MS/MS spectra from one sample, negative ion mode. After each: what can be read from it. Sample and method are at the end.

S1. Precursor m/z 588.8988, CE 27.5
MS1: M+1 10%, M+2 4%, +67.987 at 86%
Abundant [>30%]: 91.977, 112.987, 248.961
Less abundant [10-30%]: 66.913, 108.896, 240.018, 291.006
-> Reads as inorganic or metal-containing ion. This scan alone may not settle the call. tR 34.0 min.

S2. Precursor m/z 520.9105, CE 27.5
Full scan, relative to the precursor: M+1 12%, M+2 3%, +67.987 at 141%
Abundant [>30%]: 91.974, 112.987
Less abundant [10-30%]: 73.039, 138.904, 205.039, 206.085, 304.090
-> Reads as inorganic or metal-containing ion. This scan alone may not settle the call. tR 34.1 min.

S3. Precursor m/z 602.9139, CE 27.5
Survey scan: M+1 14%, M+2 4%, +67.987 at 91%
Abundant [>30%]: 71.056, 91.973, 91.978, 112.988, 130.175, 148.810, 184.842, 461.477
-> Reads as inorganic or metal-containing ion. tR 34.1 min.

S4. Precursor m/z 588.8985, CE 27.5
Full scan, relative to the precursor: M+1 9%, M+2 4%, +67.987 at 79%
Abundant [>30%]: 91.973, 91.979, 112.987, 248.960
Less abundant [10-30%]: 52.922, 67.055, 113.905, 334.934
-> Reads as inorganic or metal-containing ion. tR 34.7 min.

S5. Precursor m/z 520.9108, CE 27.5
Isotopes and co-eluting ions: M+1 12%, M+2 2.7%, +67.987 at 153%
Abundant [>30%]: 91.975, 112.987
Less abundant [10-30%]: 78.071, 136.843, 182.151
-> Reads as inorganic or metal-containing ion. tR 34.8 min.

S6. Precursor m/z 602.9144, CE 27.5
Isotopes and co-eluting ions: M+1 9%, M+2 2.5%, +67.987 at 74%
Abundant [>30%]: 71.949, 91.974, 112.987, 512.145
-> Reads as inorganic or metal-containing ion. tR 34.8 min.

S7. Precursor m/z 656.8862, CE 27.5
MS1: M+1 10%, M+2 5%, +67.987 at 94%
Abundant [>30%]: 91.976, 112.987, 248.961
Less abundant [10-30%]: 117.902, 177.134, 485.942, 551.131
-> Reads as inorganic or metal-containing ion. This scan alone may not settle the call. tR 34.9 min.

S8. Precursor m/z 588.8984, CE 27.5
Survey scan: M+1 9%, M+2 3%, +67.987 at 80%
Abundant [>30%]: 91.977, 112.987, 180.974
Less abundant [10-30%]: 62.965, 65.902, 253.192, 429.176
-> Reads as inorganic or metal-containing ion. This scan alone may not settle the call. tR 35.4 min.

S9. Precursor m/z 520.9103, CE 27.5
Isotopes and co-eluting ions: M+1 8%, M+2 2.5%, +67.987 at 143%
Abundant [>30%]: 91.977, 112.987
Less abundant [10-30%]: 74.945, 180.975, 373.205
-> Reads as inorganic or metal-containing ion. tR 35.5 min.

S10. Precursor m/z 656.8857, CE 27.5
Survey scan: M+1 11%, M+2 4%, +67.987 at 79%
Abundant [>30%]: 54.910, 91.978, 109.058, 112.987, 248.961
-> Reads as inorganic or metal-containing ion. tR 35.6 min.

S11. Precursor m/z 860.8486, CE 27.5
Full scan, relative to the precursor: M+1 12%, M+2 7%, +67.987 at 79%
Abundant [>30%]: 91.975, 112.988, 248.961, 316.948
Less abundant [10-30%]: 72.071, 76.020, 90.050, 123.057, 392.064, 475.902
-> Reads as salt cluster ion (C13H13O26Na12-). tR 35.9 min.

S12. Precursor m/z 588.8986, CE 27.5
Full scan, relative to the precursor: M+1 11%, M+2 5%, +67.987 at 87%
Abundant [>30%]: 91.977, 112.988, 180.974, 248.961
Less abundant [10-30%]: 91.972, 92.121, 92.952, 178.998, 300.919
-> Reads as inorganic or metal-containing ion. tR 36.1 min.

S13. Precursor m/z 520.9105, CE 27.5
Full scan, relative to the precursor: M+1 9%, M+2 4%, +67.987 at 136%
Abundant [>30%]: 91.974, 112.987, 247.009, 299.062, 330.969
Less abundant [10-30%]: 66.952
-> Reads as inorganic or metal-containing ion. tR 36.2 min.

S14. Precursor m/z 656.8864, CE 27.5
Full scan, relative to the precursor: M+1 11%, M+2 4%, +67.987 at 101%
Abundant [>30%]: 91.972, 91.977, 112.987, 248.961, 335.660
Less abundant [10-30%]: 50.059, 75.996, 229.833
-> Reads as inorganic or metal-containing ion. tR 36.3 min.

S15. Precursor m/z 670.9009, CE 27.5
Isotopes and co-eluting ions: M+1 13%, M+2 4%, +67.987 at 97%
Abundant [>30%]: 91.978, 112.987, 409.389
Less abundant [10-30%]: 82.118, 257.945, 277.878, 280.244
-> Reads as inorganic or metal-containing ion. tR 36.7 min.

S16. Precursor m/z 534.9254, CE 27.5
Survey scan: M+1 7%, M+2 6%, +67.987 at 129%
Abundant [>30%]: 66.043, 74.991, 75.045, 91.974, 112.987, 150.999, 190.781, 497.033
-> Reads as inorganic or metal-containing ion. This scan alone may not settle the call. tR 36.8 min.

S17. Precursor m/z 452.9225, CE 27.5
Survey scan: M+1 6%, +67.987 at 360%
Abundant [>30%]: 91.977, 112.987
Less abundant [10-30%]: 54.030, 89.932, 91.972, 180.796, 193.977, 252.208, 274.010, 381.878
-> Reads as inorganic or metal-containing ion. tR 36.8 min.

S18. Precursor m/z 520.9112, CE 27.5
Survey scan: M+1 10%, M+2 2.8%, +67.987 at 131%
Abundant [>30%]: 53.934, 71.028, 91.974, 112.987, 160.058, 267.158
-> Reads as inorganic or metal-containing ion. This scan alone may not settle the call. tR 36.9 min.

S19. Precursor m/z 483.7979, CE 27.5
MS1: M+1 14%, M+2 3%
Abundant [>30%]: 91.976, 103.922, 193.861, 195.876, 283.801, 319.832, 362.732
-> Reads as inorganic or metal-containing ion. tR 36.9 min.

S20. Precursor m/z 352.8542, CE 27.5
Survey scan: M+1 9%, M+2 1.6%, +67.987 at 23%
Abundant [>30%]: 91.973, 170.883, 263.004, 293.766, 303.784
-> Reads as inorganic or metal-containing ion. tR 36.9 min.

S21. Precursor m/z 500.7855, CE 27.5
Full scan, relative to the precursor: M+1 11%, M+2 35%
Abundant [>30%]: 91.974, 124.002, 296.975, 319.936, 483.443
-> Reads as inorganic or metal-containing ion. tR 37.0 min.

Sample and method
Mass spectrometer: Thermo Q Exactive Orbitrap
Run type: blank
Title: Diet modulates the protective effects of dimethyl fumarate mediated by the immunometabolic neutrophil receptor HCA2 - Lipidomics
